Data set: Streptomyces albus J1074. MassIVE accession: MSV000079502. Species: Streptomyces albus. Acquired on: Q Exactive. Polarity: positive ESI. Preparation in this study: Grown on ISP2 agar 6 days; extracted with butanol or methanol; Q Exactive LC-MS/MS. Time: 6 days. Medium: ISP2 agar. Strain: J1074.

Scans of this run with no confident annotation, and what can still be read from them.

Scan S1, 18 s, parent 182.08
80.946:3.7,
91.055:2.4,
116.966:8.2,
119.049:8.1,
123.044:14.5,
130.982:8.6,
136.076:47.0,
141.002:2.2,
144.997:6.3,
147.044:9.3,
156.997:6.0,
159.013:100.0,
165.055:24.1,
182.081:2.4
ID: Small ions: 123.044 C7H7O2+.

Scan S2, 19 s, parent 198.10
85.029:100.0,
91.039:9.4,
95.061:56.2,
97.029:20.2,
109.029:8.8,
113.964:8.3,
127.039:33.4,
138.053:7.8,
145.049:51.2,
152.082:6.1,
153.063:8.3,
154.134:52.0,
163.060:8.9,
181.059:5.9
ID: Small ions: 152.082 C7H10N3O+, 127.039 C6H7O3+, 95.061 C5H7N2+.

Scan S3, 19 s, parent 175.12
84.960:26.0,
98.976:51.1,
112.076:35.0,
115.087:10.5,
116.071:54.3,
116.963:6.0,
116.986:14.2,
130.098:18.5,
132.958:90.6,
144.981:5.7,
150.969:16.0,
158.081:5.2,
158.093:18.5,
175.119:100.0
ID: Small ions: 158.093 C6H12N3O2+, 130.098 C5H12N3O+, 116.071 C5H10NO2+, 115.087 C5H11N2O+.

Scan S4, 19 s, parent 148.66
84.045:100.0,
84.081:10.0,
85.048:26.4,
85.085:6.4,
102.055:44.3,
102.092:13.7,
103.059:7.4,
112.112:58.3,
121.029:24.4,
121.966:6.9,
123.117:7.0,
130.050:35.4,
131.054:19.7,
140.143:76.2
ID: No confident match or formula.

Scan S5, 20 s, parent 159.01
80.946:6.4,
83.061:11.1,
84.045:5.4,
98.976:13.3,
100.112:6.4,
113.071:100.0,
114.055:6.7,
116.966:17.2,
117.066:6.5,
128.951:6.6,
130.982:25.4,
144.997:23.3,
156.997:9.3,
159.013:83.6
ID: Small ions: 84.045 C4H6NO+.

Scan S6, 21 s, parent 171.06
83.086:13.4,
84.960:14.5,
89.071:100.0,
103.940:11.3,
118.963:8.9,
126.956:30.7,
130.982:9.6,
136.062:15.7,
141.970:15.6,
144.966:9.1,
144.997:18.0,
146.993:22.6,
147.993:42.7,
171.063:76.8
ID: Small ions: 83.086 C6H11+.

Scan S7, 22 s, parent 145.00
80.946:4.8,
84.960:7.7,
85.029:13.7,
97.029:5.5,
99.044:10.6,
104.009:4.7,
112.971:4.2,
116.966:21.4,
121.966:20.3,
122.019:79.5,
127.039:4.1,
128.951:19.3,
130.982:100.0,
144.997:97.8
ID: Reads as inorganic or metal-containing ion. Estimated probability 0.80.

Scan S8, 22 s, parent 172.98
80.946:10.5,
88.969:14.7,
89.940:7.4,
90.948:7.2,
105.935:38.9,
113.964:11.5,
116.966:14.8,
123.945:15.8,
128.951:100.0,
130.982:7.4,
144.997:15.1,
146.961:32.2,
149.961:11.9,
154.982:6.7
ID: Reads as inorganic or metal-containing ion. Estimated probability 0.80.

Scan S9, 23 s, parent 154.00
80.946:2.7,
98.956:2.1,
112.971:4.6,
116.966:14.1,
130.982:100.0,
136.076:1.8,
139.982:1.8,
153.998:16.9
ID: Reads as inorganic or metal-containing ion. Estimated probability 0.80.

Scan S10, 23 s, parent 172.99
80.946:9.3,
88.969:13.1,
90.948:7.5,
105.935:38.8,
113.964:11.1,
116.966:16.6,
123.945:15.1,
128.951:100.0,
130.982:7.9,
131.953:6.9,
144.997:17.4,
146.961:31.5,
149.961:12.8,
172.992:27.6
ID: Reads as inorganic or metal-containing ion. Estimated probability 0.80.

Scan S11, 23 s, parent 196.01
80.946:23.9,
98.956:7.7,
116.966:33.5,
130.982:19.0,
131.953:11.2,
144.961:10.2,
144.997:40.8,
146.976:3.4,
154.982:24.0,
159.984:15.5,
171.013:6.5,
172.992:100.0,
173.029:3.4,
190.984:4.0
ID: Reads as inorganic or metal-containing ion. Estimated probability 0.80.

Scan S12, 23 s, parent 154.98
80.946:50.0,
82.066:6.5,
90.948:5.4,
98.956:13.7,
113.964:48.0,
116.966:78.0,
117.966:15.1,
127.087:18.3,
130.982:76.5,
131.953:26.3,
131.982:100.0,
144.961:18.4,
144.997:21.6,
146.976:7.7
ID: Reads as inorganic or metal-containing ion. Estimated probability 0.80.

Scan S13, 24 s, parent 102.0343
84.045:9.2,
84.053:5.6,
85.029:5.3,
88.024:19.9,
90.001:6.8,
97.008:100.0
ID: No annotation.

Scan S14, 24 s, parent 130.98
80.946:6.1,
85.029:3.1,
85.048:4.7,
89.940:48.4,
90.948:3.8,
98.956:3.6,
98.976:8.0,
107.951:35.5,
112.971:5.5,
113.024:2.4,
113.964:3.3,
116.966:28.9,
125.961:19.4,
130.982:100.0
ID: Reads as inorganic or metal-containing ion. Estimated probability 0.80.

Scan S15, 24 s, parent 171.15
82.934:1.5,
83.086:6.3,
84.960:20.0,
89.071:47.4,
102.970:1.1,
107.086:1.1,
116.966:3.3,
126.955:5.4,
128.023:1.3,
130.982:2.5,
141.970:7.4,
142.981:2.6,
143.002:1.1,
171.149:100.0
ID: Small ions: 89.071 C3H9N2O+, 83.086 C6H11+.
